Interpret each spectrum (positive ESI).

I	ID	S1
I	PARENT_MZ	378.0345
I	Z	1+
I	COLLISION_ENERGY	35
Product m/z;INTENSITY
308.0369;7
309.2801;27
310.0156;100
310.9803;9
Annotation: Likely inorganic or metal-containing ion. A better scan would help confirm this. Estimated probability 0.78. Eluted at 209 s.

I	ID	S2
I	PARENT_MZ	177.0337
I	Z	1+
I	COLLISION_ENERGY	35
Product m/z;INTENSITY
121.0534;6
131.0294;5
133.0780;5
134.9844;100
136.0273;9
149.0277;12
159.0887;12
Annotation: Likely inorganic or metal-containing ion. A better scan would help confirm this. Estimated probability 0.78. Eluted at 210 s.

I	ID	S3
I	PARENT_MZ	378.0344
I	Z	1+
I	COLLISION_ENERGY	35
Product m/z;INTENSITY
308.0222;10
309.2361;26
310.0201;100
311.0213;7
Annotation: Likely inorganic or metal-containing ion. A better scan would help confirm this. Estimated probability 0.78. Eluted at 211 s.

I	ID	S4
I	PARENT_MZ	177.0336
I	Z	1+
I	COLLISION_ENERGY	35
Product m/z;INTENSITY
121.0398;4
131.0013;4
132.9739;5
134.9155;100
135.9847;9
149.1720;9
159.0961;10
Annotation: Likely inorganic or metal-containing ion. A better scan would help confirm this. Estimated probability 0.78. Eluted at 212 s.

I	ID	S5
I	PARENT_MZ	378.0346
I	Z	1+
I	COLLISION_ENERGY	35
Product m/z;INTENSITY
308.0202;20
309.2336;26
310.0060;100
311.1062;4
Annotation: Likely inorganic or metal-containing ion. A better scan would help confirm this. Estimated probability 0.78. Eluted at 213 s.

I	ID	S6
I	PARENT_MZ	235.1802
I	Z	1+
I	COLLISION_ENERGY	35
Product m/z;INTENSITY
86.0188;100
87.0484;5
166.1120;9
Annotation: Ion formula probably C14H23N2O+. Much of the strong signal is not assigned to this ion. Eluted at 214 s.

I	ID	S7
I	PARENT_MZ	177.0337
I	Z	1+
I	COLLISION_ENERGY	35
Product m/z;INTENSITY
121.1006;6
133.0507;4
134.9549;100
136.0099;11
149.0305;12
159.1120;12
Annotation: Likely inorganic or metal-containing ion. Estimated probability 0.80. Eluted at 214 s.

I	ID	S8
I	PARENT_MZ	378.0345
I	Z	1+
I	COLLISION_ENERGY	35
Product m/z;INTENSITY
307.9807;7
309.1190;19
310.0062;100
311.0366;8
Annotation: Likely inorganic or metal-containing ion. A better scan would help confirm this. Estimated probability 0.78. Eluted at 215 s.

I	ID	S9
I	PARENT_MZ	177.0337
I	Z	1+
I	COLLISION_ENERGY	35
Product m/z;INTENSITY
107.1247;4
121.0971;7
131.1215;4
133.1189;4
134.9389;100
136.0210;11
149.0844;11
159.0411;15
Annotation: Likely inorganic or metal-containing ion. A better scan would help confirm this. Estimated probability 0.78. Eluted at 216 s.

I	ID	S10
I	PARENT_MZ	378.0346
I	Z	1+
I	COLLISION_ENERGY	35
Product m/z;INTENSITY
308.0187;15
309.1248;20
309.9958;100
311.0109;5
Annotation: Likely inorganic or metal-containing ion. A better scan would help confirm this. Estimated probability 0.78. Eluted at 217 s.

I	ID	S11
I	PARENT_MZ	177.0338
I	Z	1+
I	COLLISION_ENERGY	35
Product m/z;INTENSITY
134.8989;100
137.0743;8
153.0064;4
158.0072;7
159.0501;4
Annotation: Likely inorganic or metal-containing ion. A better scan would help confirm this. Estimated probability 0.78. Eluted at 218 s.

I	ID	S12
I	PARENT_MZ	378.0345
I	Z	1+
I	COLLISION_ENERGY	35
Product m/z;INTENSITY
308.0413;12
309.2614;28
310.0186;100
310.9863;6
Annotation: Likely inorganic or metal-containing ion. A better scan would help confirm this. Estimated probability 0.78. Eluted at 219 s.

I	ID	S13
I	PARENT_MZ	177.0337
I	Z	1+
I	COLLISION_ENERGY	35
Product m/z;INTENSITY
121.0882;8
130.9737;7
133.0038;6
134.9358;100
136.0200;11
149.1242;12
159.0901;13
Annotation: Likely inorganic or metal-containing ion. A better scan would help confirm this. Estimated probability 0.78. Eluted at 220 s.

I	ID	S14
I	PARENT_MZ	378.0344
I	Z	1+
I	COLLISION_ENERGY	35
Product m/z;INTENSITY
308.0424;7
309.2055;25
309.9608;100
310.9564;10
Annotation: Likely inorganic or metal-containing ion. A better scan would help confirm this. Estimated probability 0.78. Eluted at 221 s.

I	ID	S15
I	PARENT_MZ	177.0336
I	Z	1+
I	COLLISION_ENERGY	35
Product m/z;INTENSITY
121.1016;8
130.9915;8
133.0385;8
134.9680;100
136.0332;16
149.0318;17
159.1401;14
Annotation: Likely inorganic or metal-containing ion. A better scan would help confirm this. Estimated probability 0.78. Eluted at 222 s.

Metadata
Listed for the study as a whole: Jatropha curcas, blank sample
Mass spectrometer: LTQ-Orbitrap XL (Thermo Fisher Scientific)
This injection: organism: Jatropha curcas; tissue: fruit; isolate: KDRI2022_SE15_JC0001; dev stage: stage 1 (female flower-buds)
Title: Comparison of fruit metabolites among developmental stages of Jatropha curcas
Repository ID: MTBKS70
